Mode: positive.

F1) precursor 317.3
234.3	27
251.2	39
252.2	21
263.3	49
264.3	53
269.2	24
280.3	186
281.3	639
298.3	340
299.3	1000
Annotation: Best ion formula, uncertain: C18H38NO3+. What was isolated is the M+1 isotope of that ion. RT = 2065 s Energy setting: 35.

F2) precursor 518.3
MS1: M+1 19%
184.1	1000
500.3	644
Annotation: Tentatively the lipid LPC 18:3 (C26H48NO7P, [M+H]+). RT = 2224 s Energy setting: 35.

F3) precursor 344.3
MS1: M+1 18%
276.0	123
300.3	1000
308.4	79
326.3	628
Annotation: Best ion formula, uncertain: C20H42NO3+. RT = 2330 s Energy setting: 35.

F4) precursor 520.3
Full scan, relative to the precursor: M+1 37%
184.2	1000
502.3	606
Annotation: Best ion formula, uncertain: C26H51NO7P+. This scan alone may not settle the call. RT = 2360 s Energy setting: 35.

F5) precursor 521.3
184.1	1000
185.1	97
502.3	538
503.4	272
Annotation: Best ion formula, uncertain: C26H51NO7P+. What was isolated is the M+1 isotope of that ion. RT = 2360 s Energy setting: 35.

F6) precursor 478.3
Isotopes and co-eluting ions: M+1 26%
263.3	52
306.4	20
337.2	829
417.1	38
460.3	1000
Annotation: Best ion formula, uncertain: C23H45NO7P+. This scan alone may not settle the call. RT = 2386 s Energy setting: 35.

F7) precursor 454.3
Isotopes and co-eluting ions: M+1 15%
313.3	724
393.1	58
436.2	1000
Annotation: Best ion formula, uncertain: C21H45NO7P+. This scan alone may not settle the call. RT = 2491 s Energy setting: 35.

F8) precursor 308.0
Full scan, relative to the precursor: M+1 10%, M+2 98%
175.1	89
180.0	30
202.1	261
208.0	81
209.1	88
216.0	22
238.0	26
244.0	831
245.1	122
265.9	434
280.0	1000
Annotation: Likely inorganic or metal-containing ion. This scan alone may not settle the call. RT = 3315 s Energy setting: 35.

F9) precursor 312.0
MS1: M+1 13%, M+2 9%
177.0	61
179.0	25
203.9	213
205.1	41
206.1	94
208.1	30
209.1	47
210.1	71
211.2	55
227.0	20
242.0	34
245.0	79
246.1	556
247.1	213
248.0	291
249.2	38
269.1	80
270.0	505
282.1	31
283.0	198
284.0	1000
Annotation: Likely inorganic or metal-containing ion. This scan alone may not settle the call. RT = 3315 s Energy setting: 35.

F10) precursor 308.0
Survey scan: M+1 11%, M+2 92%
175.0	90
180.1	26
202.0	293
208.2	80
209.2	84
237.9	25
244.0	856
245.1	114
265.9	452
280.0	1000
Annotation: Likely inorganic or metal-containing ion. This scan alone may not settle the call. RT = 3357 s Energy setting: 35.

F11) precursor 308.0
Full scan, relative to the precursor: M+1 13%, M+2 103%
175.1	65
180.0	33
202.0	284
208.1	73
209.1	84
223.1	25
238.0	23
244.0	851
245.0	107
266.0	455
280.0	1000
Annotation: Likely inorganic or metal-containing ion. RT = 3397 s Energy setting: 35.

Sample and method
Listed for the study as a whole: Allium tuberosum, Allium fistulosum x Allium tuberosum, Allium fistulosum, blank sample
Instrument: LTQ-FT (Thermo Fisher Scientific)
This injection: cultivar: Nakamidori; organism: Allium fistulosum x Allium tuberosum; tissue: leaf
Dataset: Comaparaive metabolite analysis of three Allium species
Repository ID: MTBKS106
